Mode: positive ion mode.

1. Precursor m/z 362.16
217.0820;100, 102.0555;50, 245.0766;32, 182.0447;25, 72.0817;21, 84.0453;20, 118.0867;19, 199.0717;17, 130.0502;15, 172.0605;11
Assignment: Low-mass fragments fit 118.0867 C5H12NO2+, 102.0555 C4H8NO2+, 84.0453 C4H6NO+, 72.0817 C4H10N+. No formula scored well. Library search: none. RT = 2.6 min

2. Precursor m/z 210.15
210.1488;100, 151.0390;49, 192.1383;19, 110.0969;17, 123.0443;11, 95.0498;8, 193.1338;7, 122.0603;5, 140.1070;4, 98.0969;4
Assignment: Low-mass fragments fit 110.0969 C7H12N+, 98.0969 C6H12N+. No formula scored well. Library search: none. RT = 2.6 min

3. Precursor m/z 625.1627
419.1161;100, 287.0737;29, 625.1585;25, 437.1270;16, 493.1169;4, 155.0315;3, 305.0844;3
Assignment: No formula scored well. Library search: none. RT = 2.6 min

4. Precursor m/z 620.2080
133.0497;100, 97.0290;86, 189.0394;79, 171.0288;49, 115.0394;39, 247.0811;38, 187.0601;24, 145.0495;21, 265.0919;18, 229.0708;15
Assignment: Low-mass fragments fit 115.0394 C5H7O3+. No formula scored well. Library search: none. RT = 2.6 min

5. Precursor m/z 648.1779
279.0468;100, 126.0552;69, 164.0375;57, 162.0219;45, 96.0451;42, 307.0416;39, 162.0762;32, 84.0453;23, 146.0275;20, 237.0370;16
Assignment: Low-mass fragments fit 84.0453 C4H6NO+. No formula scored well. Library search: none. RT = 2.6 min

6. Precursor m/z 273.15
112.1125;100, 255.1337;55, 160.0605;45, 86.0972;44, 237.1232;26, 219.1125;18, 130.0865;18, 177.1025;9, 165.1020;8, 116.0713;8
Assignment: Low-mass fragments fit 112.1125 C7H14N+, 86.0972 C5H12N+. No formula scored well. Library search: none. RT = 2.6 min

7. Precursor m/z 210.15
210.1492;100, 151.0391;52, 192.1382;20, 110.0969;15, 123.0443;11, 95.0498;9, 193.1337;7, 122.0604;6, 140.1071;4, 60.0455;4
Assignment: Low-mass fragments fit 110.0969 C7H12N+, 60.0455 C2H6NO+. No formula scored well. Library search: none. RT = 2.6 min

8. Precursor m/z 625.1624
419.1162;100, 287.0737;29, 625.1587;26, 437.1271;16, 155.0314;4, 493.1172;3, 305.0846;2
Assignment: No formula scored well. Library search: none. RT = 2.6 min

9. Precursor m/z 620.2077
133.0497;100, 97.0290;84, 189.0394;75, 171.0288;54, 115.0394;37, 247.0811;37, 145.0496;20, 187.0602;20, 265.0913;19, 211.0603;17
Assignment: Low-mass fragments fit 115.0394 C5H7O3+. No formula scored well. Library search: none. RT = 2.6 min

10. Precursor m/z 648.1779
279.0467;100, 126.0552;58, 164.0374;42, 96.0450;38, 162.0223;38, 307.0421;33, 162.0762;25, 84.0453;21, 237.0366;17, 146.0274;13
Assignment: Low-mass fragments fit 84.0453 C4H6NO+. No formula scored well. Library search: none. RT = 2.6 min

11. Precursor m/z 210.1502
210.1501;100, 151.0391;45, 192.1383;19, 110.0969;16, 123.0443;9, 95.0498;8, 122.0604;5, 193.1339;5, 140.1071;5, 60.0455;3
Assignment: Low-mass fragments fit 110.0969 C7H12N+, 60.0455 C2H6NO+. No formula scored well. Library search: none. RT = 2.6 min

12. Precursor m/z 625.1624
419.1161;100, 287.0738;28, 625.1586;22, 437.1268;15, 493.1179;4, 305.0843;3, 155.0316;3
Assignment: No formula scored well. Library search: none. RT = 2.6 min

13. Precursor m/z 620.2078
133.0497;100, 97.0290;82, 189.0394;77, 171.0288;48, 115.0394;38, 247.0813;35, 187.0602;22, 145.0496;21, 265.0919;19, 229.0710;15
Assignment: Low-mass fragments fit 115.0394 C5H7O3+. No formula scored well. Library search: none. RT = 2.6 min

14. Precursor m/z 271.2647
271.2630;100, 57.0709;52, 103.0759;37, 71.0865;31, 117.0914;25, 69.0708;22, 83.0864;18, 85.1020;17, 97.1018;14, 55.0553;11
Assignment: Low-mass fragments fit 97.1018 C7H13+, 85.1020 C6H13+, 83.0864 C6H11+, 71.0865 C5H11+, 69.0708 C5H9+, 57.0709 C4H9+, 55.0553 C4H7+. No formula scored well. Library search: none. RT = 2.6 min

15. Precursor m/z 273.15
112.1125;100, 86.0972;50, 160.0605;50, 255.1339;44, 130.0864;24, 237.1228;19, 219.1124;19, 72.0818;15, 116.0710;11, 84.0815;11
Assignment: Low-mass fragments fit 112.1125 C7H14N+, 86.0972 C5H12N+, 84.0815 C5H10N+, 72.0818 C4H10N+. No formula scored well. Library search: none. RT = 2.6 min

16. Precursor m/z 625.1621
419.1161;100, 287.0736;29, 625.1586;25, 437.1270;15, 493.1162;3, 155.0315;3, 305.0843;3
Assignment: No formula scored well. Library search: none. RT = 2.6 min

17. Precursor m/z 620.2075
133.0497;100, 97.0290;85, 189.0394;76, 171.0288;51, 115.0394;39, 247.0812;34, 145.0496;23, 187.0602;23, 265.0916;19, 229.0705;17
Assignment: Low-mass fragments fit 115.0394 C5H7O3+. No formula scored well. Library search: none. RT = 2.6 min

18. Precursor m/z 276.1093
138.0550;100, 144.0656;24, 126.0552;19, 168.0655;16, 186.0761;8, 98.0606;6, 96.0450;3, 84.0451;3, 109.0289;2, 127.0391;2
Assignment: No formula scored well. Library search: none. RT = 2.7 min

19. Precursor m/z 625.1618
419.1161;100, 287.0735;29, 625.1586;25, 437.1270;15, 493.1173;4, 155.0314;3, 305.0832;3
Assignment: No formula scored well. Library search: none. RT = 2.7 min

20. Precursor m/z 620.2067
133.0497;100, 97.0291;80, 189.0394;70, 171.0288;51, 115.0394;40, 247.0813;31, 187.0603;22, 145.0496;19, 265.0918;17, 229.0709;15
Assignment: Low-mass fragments fit 115.0394 C5H7O3+. No formula scored well. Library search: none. RT = 2.7 min

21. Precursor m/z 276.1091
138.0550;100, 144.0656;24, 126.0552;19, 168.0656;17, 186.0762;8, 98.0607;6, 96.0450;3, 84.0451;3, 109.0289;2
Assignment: No formula scored well. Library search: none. RT = 2.7 min

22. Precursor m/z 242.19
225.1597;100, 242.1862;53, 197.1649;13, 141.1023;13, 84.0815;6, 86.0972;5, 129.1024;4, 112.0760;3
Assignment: Low-mass fragments fit 86.0972 C5H12N+, 84.0815 C5H10N+. No formula scored well. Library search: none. RT = 2.7 min

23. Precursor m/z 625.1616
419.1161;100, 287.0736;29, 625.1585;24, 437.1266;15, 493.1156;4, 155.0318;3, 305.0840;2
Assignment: No formula scored well. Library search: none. RT = 2.7 min

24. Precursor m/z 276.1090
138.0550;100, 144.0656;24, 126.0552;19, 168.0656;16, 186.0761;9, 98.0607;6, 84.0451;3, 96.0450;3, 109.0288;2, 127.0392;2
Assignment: No formula scored well. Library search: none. RT = 2.7 min

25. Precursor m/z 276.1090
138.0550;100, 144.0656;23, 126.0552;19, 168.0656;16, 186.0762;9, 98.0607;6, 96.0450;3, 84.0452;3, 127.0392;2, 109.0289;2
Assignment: No formula scored well. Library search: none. RT = 2.7 min

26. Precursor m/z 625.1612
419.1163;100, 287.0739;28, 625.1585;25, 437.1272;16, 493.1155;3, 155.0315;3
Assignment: No formula scored well. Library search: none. RT = 2.7 min

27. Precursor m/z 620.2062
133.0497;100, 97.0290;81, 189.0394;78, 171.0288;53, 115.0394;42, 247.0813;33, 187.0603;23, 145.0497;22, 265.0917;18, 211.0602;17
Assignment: Low-mass fragments fit 115.0394 C5H7O3+. No formula scored well. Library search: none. RT = 2.7 min

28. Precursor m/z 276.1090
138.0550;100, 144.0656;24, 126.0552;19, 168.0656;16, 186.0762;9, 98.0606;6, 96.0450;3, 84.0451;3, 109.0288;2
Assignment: No formula scored well. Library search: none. RT = 2.7 min

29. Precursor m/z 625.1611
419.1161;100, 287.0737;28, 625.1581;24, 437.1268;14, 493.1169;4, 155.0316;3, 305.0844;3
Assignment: No formula scored well. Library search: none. RT = 2.7 min

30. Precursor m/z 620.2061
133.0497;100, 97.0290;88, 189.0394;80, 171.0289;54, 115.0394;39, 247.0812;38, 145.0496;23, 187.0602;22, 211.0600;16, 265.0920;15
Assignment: Low-mass fragments fit 115.0394 C5H7O3+. No formula scored well. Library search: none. RT = 2.7 min

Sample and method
Source: Streptomyces coelicolor
Instrument: Diones UltiMate 3000
Preparation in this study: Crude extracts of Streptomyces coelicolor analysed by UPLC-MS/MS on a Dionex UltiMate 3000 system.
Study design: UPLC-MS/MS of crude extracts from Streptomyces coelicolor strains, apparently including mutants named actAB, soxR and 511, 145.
Project: Streptomyces data August 2019
Tags: Streptomyces
Repository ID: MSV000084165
